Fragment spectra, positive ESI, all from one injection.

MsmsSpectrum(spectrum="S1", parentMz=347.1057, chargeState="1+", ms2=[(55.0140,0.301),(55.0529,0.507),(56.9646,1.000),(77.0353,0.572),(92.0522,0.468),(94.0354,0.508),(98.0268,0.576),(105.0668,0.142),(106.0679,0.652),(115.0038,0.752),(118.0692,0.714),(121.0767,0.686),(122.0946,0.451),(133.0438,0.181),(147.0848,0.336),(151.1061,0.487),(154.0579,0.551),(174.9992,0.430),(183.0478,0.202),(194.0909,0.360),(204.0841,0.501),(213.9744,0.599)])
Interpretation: Small ions: 151.1061 C5H15N2O3+, 55.0529 C4H7+. Formula: undetermined. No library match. It comes off at 1.3 min.

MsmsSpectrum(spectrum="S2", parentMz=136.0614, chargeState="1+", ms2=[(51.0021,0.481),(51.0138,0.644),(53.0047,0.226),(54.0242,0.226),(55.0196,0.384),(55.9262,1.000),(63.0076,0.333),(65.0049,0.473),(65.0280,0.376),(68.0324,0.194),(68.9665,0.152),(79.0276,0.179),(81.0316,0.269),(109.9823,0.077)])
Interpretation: Best ion formula, uncertain: C5H6N5+. This scan alone may not settle the call. Much of the strong signal is not assigned to this ion. It comes off at 1.2 min.

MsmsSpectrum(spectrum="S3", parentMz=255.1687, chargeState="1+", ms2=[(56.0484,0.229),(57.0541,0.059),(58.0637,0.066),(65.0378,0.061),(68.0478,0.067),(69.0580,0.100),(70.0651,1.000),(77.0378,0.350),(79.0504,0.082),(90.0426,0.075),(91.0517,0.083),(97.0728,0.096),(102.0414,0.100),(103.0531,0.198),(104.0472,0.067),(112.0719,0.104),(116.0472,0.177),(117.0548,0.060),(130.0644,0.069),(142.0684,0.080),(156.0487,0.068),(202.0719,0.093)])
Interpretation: Small ions: 70.0651 C4H8N+, 58.0637 C3H8N+, 56.0484 C3H6N+. Commonly read as 70.0651 (proline immonium), though other structures fit. Tentative formulas, best first: C13H23N2O3+ 0.32. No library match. It comes off at 1.2 min.

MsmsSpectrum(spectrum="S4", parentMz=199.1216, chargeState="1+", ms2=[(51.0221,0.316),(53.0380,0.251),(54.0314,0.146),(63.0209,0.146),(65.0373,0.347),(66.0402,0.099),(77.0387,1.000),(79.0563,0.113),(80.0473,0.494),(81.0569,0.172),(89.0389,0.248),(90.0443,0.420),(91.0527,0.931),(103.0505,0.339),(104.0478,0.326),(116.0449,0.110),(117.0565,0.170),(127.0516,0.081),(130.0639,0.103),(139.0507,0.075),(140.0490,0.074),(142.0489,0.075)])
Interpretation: Likely formula C13H14N2 ([M+H]+, ion C13H15N2+). It comes off at 1.2 min.
Fragment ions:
- m/z 51.0221 C4H3+ (loss of C9H12N2)
- m/z 53.0380 C4H5+ (loss of C9H10N2)
- m/z 65.0373 C5H5+ (loss of C8H10N2)
- m/z 77.0387 C6H5+ (loss of C7H10N2)
- m/z 89.0389 C7H5+ (loss of C6H10N2)
- m/z 91.0527 C7H7+ (loss of C6H8N2)
- m/z 104.0478 C7H6N+ (loss of C6H9N)
- m/z 130.0639 C9H8N+ (loss of C4H7N)
- m/z 140.0490 C10H6N+ (loss of C3H9N)

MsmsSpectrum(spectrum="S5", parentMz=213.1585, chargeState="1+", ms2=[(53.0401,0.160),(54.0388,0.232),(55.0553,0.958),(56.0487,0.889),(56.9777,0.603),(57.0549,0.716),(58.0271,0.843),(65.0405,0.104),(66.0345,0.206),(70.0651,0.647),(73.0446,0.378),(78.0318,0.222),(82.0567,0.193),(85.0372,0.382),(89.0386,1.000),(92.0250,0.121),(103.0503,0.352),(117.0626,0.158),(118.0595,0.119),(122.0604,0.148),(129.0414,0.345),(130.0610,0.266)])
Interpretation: The ion is C11H21N2O2+. This scan alone may not settle the call. It comes off at 1.3 min.
Fragment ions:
- m/z 55.0553 C4H7+ (loss of C7H14N2O2)
- m/z 56.0487 C3H6N+ (loss of C8H15NO2)
- m/z 58.0271 C2H4NO+ (loss of C9H17NO)
- m/z 66.0345 C4H4N+ (loss of C7H17NO2)
- m/z 70.0651 C4H8N+ (loss of C7H13NO2)
- m/z 89.0386 C7H5+ (loss of C4H16N2O2)
- m/z 103.0503 C3H7N2O2+ (loss of C8H14)

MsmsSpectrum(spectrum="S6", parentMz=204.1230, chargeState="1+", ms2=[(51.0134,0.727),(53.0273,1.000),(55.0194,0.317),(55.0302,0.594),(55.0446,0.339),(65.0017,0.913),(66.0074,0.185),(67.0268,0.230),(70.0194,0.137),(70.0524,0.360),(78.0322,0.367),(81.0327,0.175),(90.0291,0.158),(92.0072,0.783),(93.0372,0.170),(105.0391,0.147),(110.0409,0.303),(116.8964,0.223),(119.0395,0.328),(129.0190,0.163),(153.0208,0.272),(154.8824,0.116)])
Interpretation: Best ion formula, uncertain: C10H14N5+. This scan alone may not settle the call. Much of the strong signal is not assigned to this ion. It comes off at 1.2 min.

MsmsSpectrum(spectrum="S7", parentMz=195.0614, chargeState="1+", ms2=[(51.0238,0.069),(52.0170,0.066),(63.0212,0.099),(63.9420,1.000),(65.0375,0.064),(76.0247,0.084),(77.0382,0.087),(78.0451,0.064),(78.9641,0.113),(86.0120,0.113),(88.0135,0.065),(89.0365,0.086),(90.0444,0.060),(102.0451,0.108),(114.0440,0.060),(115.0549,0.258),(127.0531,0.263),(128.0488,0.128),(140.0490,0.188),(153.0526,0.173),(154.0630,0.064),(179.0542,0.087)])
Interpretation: Best ion formula, uncertain: C8H12NaO4+. Another ion of the same compound would help confirm this. Much of the strong signal is not assigned to this ion. It comes off at 1.3 min.

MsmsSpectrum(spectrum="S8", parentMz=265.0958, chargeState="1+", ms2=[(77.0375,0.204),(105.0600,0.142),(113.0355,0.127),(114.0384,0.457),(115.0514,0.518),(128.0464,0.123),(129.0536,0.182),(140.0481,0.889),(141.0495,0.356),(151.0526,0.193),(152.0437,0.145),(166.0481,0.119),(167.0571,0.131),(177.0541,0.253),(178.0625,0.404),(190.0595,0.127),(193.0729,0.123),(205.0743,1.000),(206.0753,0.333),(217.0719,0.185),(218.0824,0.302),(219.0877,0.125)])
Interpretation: The ion is C16H13N2O2+. This scan alone may not settle the call. It comes off at 1.3 min.

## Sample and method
Species: Antarctic bacteria
Mass spectrometer: Agilent QTOF
Medium: M2
Study: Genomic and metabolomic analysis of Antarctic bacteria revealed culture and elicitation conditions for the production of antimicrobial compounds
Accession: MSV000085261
